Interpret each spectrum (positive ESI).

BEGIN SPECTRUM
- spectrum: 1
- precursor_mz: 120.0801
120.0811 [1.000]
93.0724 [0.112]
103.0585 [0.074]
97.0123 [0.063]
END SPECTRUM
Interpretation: Best ion formula, uncertain: C8H10N+. Retention time: 0.9 min.

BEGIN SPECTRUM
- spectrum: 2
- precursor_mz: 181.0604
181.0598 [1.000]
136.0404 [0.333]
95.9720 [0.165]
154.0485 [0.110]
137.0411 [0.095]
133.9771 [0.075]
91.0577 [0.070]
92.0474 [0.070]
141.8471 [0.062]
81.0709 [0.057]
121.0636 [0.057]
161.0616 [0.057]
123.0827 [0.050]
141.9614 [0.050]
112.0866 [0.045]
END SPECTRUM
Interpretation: The ion is C8H9N2O3+. A better scan would help confirm this. Retention time: 2.4 min.

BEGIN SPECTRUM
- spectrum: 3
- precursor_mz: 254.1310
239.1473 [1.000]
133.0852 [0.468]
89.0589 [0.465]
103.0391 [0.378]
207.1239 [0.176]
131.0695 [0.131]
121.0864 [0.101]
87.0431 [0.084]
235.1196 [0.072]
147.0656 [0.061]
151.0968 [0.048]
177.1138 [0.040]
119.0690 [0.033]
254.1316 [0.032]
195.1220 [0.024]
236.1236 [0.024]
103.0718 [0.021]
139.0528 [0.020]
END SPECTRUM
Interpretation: No confident formula. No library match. Retention time: 2.2 min.

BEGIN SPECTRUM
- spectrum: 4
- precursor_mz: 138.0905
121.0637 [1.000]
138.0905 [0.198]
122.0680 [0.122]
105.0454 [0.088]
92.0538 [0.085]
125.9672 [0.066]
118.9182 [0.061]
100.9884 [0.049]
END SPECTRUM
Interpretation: Best ion formula, uncertain: C8H12NO+. A better scan would help confirm this. Retention time: 0.6 min.
Fragment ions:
121.0637: C8H9O+ (loss of NH3)
138.0905: C8H12NO+ precursor

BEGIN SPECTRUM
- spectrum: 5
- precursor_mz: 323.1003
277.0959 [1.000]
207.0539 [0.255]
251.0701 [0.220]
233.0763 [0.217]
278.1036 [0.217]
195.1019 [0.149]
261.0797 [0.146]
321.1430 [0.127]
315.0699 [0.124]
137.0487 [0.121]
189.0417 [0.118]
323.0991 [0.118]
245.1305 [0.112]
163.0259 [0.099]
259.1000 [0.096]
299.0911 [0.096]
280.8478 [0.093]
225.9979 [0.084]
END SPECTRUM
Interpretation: Best ion formula, uncertain: C18H15N2O4+. A better scan would help confirm this. Retention time: 2.1 min.
Fragment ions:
189.0417: C10H7NO3+•
207.0539: C13H7N2O+
251.0701: C16H11O3+ (loss of C2H4N2O)
261.0797: C17H11NO2+•
277.0959: C17H13N2O2+ (loss of CH2O2)
278.1036: C17H14N2O2+•
323.0991: C18H15N2O4+ precursor

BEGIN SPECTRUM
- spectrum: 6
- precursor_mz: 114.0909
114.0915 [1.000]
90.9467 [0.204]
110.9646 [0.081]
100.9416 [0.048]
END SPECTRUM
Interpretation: Best ion formula, uncertain: C6H12NO+. Retention time: 1.9 min.

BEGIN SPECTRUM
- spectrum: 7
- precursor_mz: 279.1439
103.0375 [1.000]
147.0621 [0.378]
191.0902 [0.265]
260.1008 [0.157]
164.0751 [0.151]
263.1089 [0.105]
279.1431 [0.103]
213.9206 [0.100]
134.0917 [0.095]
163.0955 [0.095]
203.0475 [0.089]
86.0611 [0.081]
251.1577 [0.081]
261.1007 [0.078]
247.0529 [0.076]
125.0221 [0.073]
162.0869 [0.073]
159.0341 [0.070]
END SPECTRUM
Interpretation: Best ion formula, uncertain: C12H23O7+. Retention time: 2.3 min.

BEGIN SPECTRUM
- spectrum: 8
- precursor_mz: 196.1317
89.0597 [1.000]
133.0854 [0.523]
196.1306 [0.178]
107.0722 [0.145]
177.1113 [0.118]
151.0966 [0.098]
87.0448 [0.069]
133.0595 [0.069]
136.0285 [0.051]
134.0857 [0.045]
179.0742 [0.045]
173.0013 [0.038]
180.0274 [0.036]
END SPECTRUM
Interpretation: Best ion formula, uncertain: C11H18NO2+. This ion alone may not settle the call. Retention time: 1.8 min.
Fragment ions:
87.0448: C4H7O2+
107.0722: C7H9N+•

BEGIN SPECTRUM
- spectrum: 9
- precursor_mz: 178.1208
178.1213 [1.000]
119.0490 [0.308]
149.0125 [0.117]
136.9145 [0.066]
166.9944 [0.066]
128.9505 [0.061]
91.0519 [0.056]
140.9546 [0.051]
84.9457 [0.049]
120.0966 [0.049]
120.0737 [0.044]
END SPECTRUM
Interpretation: Best ion formula, uncertain: C9H17NNaO+. A better scan would help confirm this. Retention time: 1.8 min.

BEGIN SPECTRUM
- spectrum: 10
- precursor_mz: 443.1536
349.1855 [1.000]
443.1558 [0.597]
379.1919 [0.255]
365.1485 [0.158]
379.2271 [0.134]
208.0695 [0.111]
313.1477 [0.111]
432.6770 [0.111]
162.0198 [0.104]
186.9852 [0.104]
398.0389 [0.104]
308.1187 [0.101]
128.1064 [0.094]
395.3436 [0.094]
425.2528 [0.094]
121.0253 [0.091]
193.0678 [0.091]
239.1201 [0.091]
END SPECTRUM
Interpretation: Best ion formula, uncertain: C19H24N4NaO7+. This ion alone may not settle the call. Some main peaks are unassigned, so the spectrum may be mixed. Retention time: 2.3 min.

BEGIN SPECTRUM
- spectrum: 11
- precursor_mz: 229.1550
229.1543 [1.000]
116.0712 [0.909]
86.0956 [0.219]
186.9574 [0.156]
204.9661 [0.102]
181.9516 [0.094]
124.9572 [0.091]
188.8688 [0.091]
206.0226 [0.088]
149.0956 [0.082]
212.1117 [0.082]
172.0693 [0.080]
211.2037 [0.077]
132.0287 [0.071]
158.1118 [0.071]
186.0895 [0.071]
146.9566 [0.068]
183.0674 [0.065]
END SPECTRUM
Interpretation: Likely formula C11H20N2O3 ([M+H]+, ion C11H21N2O3+). Class: Carboxylic acids and derivatives. Retention time: 2.2 min.
Fragment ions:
86.0956: C5H12N+
116.0712: C5H10NO2+
149.0956: C10H13O+ (loss of CH8N2O2)
229.1543: C11H21N2O3+ precursor

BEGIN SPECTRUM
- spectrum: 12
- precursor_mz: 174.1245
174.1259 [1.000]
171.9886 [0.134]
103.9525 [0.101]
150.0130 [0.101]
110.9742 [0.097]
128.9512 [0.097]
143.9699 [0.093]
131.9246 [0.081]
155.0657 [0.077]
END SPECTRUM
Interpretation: Best ion formula, uncertain: C7H16N3O2+. A better scan would help confirm this. Retention time: 0.7 min.

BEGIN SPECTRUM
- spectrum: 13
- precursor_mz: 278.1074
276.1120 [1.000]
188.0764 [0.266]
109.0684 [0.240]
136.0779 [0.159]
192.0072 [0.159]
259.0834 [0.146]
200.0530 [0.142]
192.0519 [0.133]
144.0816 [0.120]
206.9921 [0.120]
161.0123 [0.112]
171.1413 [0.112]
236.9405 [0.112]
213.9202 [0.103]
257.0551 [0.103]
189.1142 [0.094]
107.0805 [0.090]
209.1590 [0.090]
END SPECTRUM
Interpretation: Fragments with one fitting formula: 144.0816 C10H10N+, 107.0805 C3H11N2O2+. No confident formula. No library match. Retention time: 2.2 min.

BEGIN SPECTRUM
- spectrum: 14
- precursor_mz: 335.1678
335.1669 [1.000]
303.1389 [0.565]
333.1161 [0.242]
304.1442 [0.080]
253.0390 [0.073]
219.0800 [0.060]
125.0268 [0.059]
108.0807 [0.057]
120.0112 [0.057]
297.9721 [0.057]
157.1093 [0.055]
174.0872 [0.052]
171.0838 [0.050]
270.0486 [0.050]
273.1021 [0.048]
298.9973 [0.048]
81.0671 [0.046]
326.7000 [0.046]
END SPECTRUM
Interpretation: Fragments with one fitting formula: 108.0807 C7H10N+. No confident formula. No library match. Retention time: 2.4 min.

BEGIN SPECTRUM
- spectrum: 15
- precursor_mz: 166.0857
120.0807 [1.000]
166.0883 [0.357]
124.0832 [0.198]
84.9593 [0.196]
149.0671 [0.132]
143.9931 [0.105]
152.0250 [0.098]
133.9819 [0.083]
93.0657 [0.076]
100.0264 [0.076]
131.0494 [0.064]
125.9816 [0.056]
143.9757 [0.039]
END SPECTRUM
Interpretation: The ion is C9H12NO2+. Retention time: 0.9 min.
Fragment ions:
120.0807: C8H10N+ (loss of CH2O2)
131.0494: C9H7O+ (loss of H2O + NH3)
Ranked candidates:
Cinnamic acid, O=C(O)C=Cc1ccccc1 as [M+NH4]+ (0.20)
Phenylalanine, NC(Cc1ccccc1)C(=O)O as [M+H]+ (0.06)
something else (0.74)

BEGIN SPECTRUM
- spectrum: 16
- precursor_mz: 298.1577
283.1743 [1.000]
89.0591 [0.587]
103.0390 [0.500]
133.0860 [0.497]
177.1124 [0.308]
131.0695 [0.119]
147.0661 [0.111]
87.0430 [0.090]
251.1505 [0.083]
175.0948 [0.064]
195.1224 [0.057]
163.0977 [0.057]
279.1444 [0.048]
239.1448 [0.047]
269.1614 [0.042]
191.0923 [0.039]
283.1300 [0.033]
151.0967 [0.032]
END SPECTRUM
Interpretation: Fragments with one fitting formula: 89.0591 C4H9O2+, 87.0430 C4H7O2+. Commonly read as 89.0591 (polyethylene glycol unit), though other structures fit. No confident formula. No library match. Retention time: 2.4 min.

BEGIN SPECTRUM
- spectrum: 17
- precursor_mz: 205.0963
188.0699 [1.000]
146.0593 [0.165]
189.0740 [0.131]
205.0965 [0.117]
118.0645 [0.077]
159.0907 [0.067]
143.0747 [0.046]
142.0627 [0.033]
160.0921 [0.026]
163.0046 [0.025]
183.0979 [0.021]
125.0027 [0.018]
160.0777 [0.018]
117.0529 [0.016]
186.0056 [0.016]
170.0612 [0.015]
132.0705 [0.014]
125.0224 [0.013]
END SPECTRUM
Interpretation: [M+H]+ of C11H12N2O2, probably Tryptophan, NC(Cc1c[nH]c2ccccc12)C(=O)O. A better scan would help confirm this. Retention time: 2.0 min.
Fragment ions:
118.0645: C8H8N+ (loss of C3H5NO2)
146.0593: C9H8NO+ (loss of C2H5NO)
159.0907: C10H11N2+ tryptophan immonium
188.0699: C11H10NO2+ (loss of NH3)
205.0965: C11H13N2O2+ precursor
Ranked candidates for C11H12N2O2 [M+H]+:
Tryptophan, NC(Cc1c[nH]c2ccccc12)C(=O)O (0.76)
something else (0.24)

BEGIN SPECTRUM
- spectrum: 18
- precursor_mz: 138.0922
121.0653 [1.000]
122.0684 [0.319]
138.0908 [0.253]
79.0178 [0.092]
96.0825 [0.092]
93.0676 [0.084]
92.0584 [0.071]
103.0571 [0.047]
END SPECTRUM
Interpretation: Best ion formula, uncertain: C8H12NO+. A better scan would help confirm this. Retention time: 0.6 min.
Fragment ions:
79.0178: C5H3O+ (loss of C3H9N)
121.0653: C8H9O+ (loss of NH3)
138.0908: C8H12NO+ precursor

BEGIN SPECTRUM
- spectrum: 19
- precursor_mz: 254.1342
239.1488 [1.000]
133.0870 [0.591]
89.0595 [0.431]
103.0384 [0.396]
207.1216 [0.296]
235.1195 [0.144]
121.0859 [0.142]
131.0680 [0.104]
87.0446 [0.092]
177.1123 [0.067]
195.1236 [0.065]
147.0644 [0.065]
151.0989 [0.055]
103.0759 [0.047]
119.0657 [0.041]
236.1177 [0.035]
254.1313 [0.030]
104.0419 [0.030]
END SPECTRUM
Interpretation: Fragments with one fitting formula: 121.0859 C5H13O3+, 103.0384 C4H7O3+, 89.0595 C4H9O2+, 87.0446 C4H7O2+. Commonly read as 89.0595 (polyethylene glycol unit), though other structures fit. No confident formula. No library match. Retention time: 2.2 min.

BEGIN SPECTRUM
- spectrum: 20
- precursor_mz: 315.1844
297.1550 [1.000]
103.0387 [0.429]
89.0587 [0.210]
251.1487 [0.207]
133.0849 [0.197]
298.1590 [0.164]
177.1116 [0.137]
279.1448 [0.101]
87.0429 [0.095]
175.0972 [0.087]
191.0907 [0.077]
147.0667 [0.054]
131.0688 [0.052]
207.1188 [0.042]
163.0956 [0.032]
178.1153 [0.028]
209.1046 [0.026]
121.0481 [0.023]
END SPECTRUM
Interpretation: Likely magnesium adduct ion: MgC15H31O3S+. Retention time: 2.4 min.

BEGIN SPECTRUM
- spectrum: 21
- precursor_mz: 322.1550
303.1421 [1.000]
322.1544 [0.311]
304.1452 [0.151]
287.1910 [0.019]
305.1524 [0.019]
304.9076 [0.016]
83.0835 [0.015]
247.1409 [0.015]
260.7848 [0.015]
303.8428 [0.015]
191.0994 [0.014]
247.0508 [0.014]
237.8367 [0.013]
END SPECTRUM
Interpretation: Best ion formula, uncertain: C19H20N3O2+. A better scan would help confirm this. Retention time: 2.3 min.

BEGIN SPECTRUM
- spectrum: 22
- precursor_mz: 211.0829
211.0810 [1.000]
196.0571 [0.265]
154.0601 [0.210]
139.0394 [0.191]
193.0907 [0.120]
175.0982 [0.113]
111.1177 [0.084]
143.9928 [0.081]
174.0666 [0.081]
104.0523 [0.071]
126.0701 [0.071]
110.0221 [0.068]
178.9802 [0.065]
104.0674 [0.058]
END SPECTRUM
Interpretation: The ion is C8H11N4O3+. Retention time: 2.3 min.

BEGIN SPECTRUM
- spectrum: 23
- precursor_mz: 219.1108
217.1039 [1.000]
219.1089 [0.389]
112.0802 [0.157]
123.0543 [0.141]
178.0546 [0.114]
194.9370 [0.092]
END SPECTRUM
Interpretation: Best ion formula, uncertain: C10H16N2NaO2+. This ion alone may not settle the call. Retention time: 1.7 min.

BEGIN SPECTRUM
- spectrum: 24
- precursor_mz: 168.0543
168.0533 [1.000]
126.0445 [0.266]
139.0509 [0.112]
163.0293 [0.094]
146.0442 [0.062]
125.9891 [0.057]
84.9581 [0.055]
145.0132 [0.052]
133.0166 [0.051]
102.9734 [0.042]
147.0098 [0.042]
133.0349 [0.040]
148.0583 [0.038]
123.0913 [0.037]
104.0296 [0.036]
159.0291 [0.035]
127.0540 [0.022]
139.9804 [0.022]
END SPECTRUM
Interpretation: Precursor loses H2O + NH3 to 133.0166, C2H2O to 126.0445. No confident formula. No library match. Retention time: 2.4 min.

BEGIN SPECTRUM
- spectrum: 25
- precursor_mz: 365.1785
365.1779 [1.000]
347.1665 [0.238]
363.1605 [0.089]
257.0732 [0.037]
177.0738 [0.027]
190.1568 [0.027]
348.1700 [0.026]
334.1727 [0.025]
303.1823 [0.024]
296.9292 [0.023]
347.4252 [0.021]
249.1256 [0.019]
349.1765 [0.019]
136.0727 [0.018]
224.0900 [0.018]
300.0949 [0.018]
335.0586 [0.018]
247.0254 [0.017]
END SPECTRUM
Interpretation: Best ion formula, uncertain: C21H22FN4O+. A better scan would help confirm this. Retention time: 2.4 min.

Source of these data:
Sample origin: Homo sapiens
MS platform: maXis
Study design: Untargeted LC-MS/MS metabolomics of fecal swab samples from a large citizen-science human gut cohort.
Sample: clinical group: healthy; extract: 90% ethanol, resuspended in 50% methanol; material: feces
Title: AmericanGut3K dataset
